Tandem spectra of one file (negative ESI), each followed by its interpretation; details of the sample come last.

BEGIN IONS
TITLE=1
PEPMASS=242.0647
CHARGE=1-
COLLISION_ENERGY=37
174.0772 32 C7H12NO4- (CHNaO2 lost)
173.9115 7
170.0437 29 C5H9NNaO4- (C3H4O2 lost)
135.0754 8
116.0718 7 C5H10NO2-
102.0562 100 C4H8NO2-
87.0854 6
END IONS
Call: C8H13NNaO6-; most likely C7H13NO4 as [M-H+HCOONa]-. No structure assigned. This ion alone may not settle the call. RT = 24.1 min

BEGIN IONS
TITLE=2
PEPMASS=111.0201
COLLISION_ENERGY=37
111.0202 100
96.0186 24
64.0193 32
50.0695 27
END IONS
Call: The ion is C4H3N2O2-. RT = 24.1 min

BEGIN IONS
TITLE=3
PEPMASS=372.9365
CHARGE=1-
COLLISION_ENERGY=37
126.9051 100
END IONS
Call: Reads as inorganic or metal-containing ion. RT = 24.1 min

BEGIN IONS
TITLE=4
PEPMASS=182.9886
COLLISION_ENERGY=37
112.9858 100 C2F3O2- (CHF3 lost)
68.9958 69 CF3-
END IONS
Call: Best ion formula, uncertain: C3HF6O2-. RT = 24.2 min

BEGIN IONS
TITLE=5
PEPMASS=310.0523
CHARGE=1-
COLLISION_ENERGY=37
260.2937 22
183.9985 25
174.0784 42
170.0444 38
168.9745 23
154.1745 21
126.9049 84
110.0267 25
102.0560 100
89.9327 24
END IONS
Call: Not annotated. RT = 24.5 min

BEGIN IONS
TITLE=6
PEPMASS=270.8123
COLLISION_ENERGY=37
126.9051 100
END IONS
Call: Reads as inorganic or metal-containing ion. RT = 24.5 min

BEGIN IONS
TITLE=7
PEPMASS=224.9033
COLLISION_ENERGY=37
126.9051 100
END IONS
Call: Reads as inorganic or metal-containing ion. RT = 24.6 min

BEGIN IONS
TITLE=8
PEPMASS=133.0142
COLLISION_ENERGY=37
115.0037 74 C4H3O4- (H2O lost)
103.0515 13
71.0501 100
71.0137 68 C3H3O2- (CH2O3 lost)
END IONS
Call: The ion is C4H5O5-. RT = 24.7 min

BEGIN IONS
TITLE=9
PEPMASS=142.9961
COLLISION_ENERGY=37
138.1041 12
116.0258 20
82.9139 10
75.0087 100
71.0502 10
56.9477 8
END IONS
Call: No annotation. RT = 24.7 min

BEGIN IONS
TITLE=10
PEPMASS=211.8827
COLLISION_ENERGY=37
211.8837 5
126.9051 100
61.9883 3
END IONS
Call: Reads as inorganic or metal-containing ion. RT = 24.7 min

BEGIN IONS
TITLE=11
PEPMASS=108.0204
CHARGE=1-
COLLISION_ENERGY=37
108.0200 17 precursor
90.0097 100 C4N3- (H2O lost)
67.0523 10
66.0349 15
END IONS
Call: C4H2N3O-; most likely C4H3N3O as [M-H]-. No structure assigned. RT = 24.8 min

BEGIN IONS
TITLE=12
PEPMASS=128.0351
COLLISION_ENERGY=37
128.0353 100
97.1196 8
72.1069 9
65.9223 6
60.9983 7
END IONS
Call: Best ion formula, uncertain: C5H6NO3-. RT = 24.8 min

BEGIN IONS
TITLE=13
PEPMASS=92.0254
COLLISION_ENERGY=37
92.0254 20 precursor
65.0144 100 C3HN2- (HCN lost)
END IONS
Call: C4H2N3-; most likely C4H3N3 as [M-H]-. No structure assigned. RT = 24.8 min.
Candidates for C4H3N3 [M-H]-, with the chance of each: 2-(aminomethylidene)propanedinitrile, N#CC(C#N)=CN, p=0.29; 2-aminobut-2-enedinitrile, N#CC=C(N)C#N, p=0.05; 1H-pyrazole-4-carbonitrile, N#Cc1cn[nH]c1, p=0.04; other, p=0.62

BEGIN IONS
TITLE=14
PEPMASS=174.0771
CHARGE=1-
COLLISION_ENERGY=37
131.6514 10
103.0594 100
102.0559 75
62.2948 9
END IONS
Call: C7H12NO4-; most likely C7H13NO4 as [M-H]-. No structure assigned. Much of the strong signal is not assigned to this ion. RT = 24.8 min

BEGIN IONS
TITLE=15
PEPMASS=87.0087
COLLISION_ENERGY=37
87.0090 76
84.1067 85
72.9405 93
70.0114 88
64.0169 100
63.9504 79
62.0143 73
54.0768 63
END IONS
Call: Best ion formula, uncertain: C3H3O3-. Much of the strong signal is not assigned to this ion. RT = 24.8 min

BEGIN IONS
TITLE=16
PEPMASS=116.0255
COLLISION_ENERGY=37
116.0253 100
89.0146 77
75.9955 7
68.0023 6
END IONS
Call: C6H2N3-; most likely C6H3N3 as [M-H]-. No structure assigned. The spectrum may be mixed. RT = 24.9 min

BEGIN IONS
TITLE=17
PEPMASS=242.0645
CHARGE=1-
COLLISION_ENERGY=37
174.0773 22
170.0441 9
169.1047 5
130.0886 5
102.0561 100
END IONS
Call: Unassigned. RT = 24.9 min

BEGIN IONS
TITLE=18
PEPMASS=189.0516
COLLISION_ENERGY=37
189.0522 28 precursor
145.0623 27 C5H9N2O3- (CO2 lost)
88.0404 58 C3H6NO2-
74.0247 72 C2H4NO2-
73.0407 100 C2H5N2O-
63.0105 12 C4HN-•
END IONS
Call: Likely Glycyl-dl-aspartic acid, NCC(=O)NC(CC(=O)O)C(=O)O or a close isomer (C6H10N2O5, [M-H]-). RT = 24.9 min.
Candidates for C6H10N2O5 [M-H]-, with the chance of each: Glycyl-dl-aspartic acid, NCC(=O)NC(CC(=O)O)C(=O)O, p=0.73; other, p=0.27

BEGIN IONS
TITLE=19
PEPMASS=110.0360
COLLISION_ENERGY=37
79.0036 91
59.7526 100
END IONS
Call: Best ion formula, uncertain: C4H4N3O-. This ion alone may not settle the call. Much of the strong signal is not assigned to this ion. RT = 25.0 min

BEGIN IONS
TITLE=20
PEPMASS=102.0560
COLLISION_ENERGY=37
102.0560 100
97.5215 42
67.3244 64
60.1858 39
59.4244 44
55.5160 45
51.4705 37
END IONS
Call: The ion is C4H8NO2-. Possibly formed in the source. Much of the strong signal is not assigned to this ion. RT = 25.0 min

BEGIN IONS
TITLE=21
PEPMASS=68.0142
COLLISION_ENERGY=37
68.0142 100 precursor
50.0034 87 C3N- (H2O lost)
END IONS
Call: C3H2NO-; most likely C3H3NO as [M-H]-. No structure assigned. RT = 25.1 min

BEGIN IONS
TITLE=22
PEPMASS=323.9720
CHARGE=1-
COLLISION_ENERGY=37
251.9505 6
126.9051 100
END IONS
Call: Reads as inorganic or metal-containing ion. RT = 25.2 min

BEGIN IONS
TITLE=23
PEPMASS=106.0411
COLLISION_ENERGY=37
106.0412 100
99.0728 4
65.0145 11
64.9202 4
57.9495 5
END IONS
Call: C5H4N3-; most likely C5H5N3 as [M-H]-. No structure assigned. RT = 25.3 min

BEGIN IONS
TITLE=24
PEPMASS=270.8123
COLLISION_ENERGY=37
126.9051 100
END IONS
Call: Reads as inorganic or metal-containing ion. RT = 25.3 min

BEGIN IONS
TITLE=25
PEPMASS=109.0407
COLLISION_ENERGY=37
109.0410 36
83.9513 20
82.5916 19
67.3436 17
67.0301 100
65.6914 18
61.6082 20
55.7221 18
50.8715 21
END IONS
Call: C5H5N2O-; most likely C5H6N2O as [M-H]-. No structure assigned. RT = 25.4 min

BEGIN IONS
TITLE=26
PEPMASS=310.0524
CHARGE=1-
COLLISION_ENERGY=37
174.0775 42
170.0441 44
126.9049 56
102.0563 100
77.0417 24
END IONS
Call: Unassigned. RT = 25.5 min

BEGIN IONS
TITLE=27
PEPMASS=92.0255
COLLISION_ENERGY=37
92.0254 21 precursor
65.0145 100 C3HN2- (HCN lost)
END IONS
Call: C4H2N3-; most likely C4H3N3 as [M-H]-. No structure assigned. RT = 25.6 min.
Candidates for C4H3N3 [M-H]-, with the chance of each: 2-(aminomethylidene)propanedinitrile, N#CC(C#N)=CN, p=0.29; 2-aminobut-2-enedinitrile, N#CC=C(N)C#N, p=0.05; 1H-pyrazole-4-carbonitrile, N#Cc1cn[nH]c1, p=0.04; other, p=0.62

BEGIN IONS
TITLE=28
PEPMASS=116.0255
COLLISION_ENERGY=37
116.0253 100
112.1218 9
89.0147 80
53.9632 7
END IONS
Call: C6H2N3-; most likely C6H3N3 as [M-H]-. No structure assigned. The spectrum may be mixed. RT = 25.7 min

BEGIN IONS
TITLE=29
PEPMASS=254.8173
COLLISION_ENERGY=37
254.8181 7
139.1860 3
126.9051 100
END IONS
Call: Reads as inorganic or metal-containing ion. RT = 25.8 min

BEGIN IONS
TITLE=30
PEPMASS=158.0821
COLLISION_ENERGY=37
158.0826 28 precursor
130.0169 13
86.0615 15 C4H8NO- (C3H4O2 lost)
72.0456 100 C3H6NO- (C4H6O2 lost)
END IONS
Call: C7H12NO3-; most likely C7H13NO3 as [M-H]-. No structure assigned. RT = 25.8 min

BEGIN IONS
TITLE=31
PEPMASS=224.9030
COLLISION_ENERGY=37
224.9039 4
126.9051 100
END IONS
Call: Reads as inorganic or metal-containing ion. RT = 25.9 min

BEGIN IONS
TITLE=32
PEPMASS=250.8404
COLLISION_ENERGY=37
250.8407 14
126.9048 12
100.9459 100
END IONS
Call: Reads as inorganic or metal-containing ion. RT = 25.9 min

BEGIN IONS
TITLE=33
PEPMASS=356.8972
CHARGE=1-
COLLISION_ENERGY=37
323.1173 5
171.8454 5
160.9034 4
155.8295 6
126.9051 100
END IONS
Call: Reads as inorganic or metal-containing ion. RT = 26.0 min

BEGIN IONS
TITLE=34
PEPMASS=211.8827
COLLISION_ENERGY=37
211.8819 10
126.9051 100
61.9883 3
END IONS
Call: Reads as inorganic or metal-containing ion. RT = 26.0 min

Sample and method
Species: Mus musculus
Instrument: Thermo Q Exactive Plus Orbitrap
Study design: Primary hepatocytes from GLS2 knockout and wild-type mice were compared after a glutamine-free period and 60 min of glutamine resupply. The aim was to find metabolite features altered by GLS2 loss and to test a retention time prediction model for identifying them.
Genotype: GLS2 knockout
Material: primary hepatocytes
Time: 60 min after glutamine
Treatment: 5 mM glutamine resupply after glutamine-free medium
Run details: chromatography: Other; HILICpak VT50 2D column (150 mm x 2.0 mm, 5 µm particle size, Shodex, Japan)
Title: GLS2KO vs WT mouse hepatocytes
Repository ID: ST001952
